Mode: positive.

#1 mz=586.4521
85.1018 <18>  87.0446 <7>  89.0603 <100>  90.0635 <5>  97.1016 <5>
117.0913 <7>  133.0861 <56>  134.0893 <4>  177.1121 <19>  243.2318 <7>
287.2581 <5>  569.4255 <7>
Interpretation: [M+NH4]+ of C29H60O10; a weak lead is CCCCCCCCCCCOCCOCCOCCOCCOCCOCCOCCOCCOCCO or something close to it. Likely class: Organooxygen compounds. Confidence 0.60. RT = 322 s.
Peak formulas, by exact mass: m/z 569.4255 C29H61O10+; m/z 287.2581 C17H35O3+; m/z 243.2318 C15H31O2+; m/z 177.1121 C8H17O4+; m/z 117.0913 C6H13O2+; m/z 97.1016 C7H13+; m/z 89.0603 C4H9O2+; m/z 87.0446 C4H7O2+; m/z 85.1018 C6H13+
Chance of each structure for C29H60O10 [M+NH4]+: 60% CCCCCCCCCCCOCCOCCOCCOCCOCCOCCOCCOCCOCCO; 40% something else

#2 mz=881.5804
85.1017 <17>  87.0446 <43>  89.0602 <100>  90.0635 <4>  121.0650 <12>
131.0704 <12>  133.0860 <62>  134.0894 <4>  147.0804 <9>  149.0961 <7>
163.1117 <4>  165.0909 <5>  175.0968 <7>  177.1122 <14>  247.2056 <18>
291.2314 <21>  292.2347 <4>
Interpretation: [M+H]+ of C45H84O16; a weak lead is CCCCCCCCCc1ccc(OCCOCCOCCOCCOCCOCCOCCOCCOCCOCCOCCOCCOCCOCCOCCO)cc1 or something close to it. Confidence 0.51. RT = 322 s.
Peak formulas, by exact mass: m/z 291.2314 C19H31O2+; m/z 247.2056 C17H27O+; m/z 177.1122 C8H17O4+; m/z 175.0968 C8H15O4+; m/z 165.0909 C10H13O2+; m/z 163.1117 C11H15O+; m/z 149.0961 C10H13O+; m/z 147.0804 C10H11O+; m/z 131.0704 C6H11O3+; m/z 121.0650 C8H9O+; m/z 89.0602 C4H9O2+; m/z 87.0446 C4H7O2+; m/z 85.1017 C6H13+
Chance of each structure for C45H84O16 [M+H]+: 41% CCCCCCCCCc1ccc(OCCOCCOCCOCCOCCOCCOCCOCCOCCOCCOCCOCCOCCOCCOCCO)cc1; 4% CCC(C)CCC(CC)c1ccc(OCCOCCOCCOCCOCCOCCOCCOCCOCCOCCOCCOCCOCCOCCOCCO)cc1; 55% something else

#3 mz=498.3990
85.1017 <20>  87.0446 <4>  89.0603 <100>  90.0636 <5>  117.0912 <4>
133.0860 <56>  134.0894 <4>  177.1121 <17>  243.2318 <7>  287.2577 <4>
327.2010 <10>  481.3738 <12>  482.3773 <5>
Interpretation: [M+NH4]+ of C25H52O8; a weak lead is CCCCCCCCCCCOCCOCCOCCOCCOCCOCCOCCO or something close to it. Confidence 0.56. RT = 323 s.
Peak formulas, by exact mass: m/z 481.3738 C25H53O8+; m/z 327.2010 C14H31O8+; m/z 243.2318 C15H31O2+; m/z 177.1121 C8H17O4+; m/z 117.0912 C6H13O2+; m/z 89.0603 C4H9O2+; m/z 87.0446 C4H7O2+; m/z 85.1017 C6H13+
Chance of each structure for C25H52O8 [M+NH4]+: 56% CCCCCCCCCCCOCCOCCOCCOCCOCCOCCOCCO; 44% something else

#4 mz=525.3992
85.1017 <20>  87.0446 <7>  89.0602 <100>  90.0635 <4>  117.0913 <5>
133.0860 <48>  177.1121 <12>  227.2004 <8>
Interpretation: Best ion formula, uncertain: C27H57O9+. Likely class: Organooxygen compounds. Confidence 0.76. RT = 323 s.
Peak formulas, by exact mass: m/z 227.2004 C14H27O2+; m/z 177.1121 C8H17O4+; m/z 117.0913 C6H13O2+; m/z 89.0602 C4H9O2+; m/z 87.0446 C4H7O2+; m/z 85.1017 C6H13+

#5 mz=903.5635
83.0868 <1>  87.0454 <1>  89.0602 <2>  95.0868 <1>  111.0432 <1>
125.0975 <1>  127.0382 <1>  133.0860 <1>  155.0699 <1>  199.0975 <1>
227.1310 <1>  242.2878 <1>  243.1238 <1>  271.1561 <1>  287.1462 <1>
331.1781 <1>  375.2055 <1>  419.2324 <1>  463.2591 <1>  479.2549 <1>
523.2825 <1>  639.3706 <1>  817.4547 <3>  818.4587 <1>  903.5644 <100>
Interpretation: [M+Na]+ of C45H84O16; a weak lead is CCCCCCCCCc1ccc(OCCOCCOCCOCCOCCOCCOCCOCCOCCOCCOCCOCCOCCOCCOCCO)cc1 or something close to it. This ion alone may not settle the call. Confidence 0.51. RT = 323 s.
Peak formulas, by exact mass: m/z 903.5644 C45H84NaO16+ (precursor); m/z 817.4547 C39H70NaO16+; m/z 639.3706 C32H56NaO11+; m/z 287.1462 C12H24NaO6+; m/z 243.1238 C12H19O5+; m/z 199.0975 C10H15O4+; m/z 155.0699 C8H11O3+; m/z 127.0382 C6H7O3+; m/z 111.0432 C6H7O2+; m/z 89.0602 C4H9O2+

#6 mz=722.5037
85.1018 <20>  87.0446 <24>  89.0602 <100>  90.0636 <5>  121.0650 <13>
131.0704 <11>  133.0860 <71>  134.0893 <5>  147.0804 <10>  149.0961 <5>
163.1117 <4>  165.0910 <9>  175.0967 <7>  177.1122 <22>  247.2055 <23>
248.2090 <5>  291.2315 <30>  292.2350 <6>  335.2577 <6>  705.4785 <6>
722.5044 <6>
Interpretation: [M+NH4]+ of C37H68O12; a weak lead is CCCCCCCCCc1ccc(OCCOCCOCCOCCOCCOCCOCCOCCOCCOCCOCCO)cc1 or something close to it. Confidence 0.52. RT = 323 s.
Peak formulas, by exact mass: m/z 722.5044 C37H72NO12+ (precursor); m/z 705.4785 C37H69O12+; m/z 335.2577 C21H35O3+; m/z 291.2315 C19H31O2+; m/z 247.2055 C17H27O+; m/z 177.1122 C8H17O4+; m/z 175.0967 C8H15O4+; m/z 165.0910 C10H13O2+; m/z 163.1117 C11H15O+; m/z 149.0961 C10H13O+; m/z 147.0804 C10H11O+; m/z 131.0704 C6H11O3+; m/z 121.0650 C8H9O+; m/z 89.0602 C4H9O2+; m/z 87.0446 C4H7O2+; m/z 85.1018 C6H13+
Chance of each structure for C37H68O12 [M+NH4]+: 34% CCCCCCCCCc1ccc(OCCOCCOCCOCCOCCOCCOCCOCCOCCOCCOCCO)cc1; 9% CCCCCCC(C)(C)c1ccc(OCCOCCOCCOCCOCCOCCOCCOCCOCCOCCOCCO)cc1; 4% CCC(C)CCC(CC)c1ccc(OCCOCCOCCOCCOCCOCCOCCOCCOCCOCCOCCO)cc1; 53% something else

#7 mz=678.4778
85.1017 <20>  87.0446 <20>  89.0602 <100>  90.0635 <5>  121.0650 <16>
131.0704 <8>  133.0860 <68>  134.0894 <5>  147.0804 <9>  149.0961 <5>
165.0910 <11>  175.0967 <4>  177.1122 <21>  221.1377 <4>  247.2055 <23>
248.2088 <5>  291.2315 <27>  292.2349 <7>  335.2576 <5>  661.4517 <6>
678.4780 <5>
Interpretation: [M+NH4]+ of C35H64O11; a weak lead is CCCCCCCCCc1ccc(OCCOCCOCCOCCOCCOCCOCCOCCOCCOCCO)cc1 or something close to it. Confidence 0.52. RT = 324 s.
Peak formulas, by exact mass: m/z 678.4780 C35H68NO11+ (precursor); m/z 661.4517 C35H65O11+; m/z 335.2576 C21H35O3+; m/z 291.2315 C19H31O2+; m/z 247.2055 C17H27O+; m/z 221.1377 C10H21O5+; m/z 177.1122 C8H17O4+; m/z 175.0967 C8H15O4+; m/z 165.0910 C10H13O2+; m/z 149.0961 C10H13O+; m/z 147.0804 C10H11O+; m/z 131.0704 C6H11O3+; m/z 121.0650 C8H9O+; m/z 89.0602 C4H9O2+; m/z 87.0446 C4H7O2+; m/z 85.1017 C6H13+
Chance of each structure for C35H64O11 [M+NH4]+: 18% CCCCCCCCCc1ccc(OCCOCCOCCOCCOCCOCCOCCOCCOCCOCCO)cc1; 14% CCCCCCC(C)(C)c1ccc(OCCOCCOCCOCCOCCOCCOCCOCCOCCOCCO)cc1; 6% CC(C)CC(C)CC(C)c1ccc(OCCOCCOCCOCCOCCOCCOCCOCCOCCOCCO)cc1; 62% something else

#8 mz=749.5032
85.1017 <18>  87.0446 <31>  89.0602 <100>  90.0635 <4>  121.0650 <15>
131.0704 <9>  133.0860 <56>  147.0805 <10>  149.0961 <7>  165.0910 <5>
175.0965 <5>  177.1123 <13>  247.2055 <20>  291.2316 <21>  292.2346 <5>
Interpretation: [M+H]+ of C39H72O13; a weak lead is CCCCCCCCCc1ccc(OCCOCCOCCOCCOCCOCCOCCOCCOCCOCCOCCOCCO)cc1 or something close to it. Likely class: Phenol ethers. Confidence 0.52. RT = 324 s.
Peak formulas, by exact mass: m/z 291.2316 C19H31O2+; m/z 247.2055 C17H27O+; m/z 177.1123 C8H17O4+; m/z 175.0965 C8H15O4+; m/z 165.0910 C10H13O2+; m/z 149.0961 C10H13O+; m/z 147.0805 C10H11O+; m/z 131.0704 C6H11O3+; m/z 121.0650 C8H9O+; m/z 89.0602 C4H9O2+; m/z 87.0446 C4H7O2+; m/z 85.1017 C6H13+
Chance of each structure for C39H72O13 [M+H]+: 38% CCCCCCCCCc1ccc(OCCOCCOCCOCCOCCOCCOCCOCCOCCOCCOCCOCCO)cc1; 62% something else

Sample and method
Listed for the study as a whole: Homo sapiens, environmental samples
Instrument: Orbitrap (Q-Exactive)
Study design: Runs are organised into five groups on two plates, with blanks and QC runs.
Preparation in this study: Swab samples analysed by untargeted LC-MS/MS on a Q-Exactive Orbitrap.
Material: swab
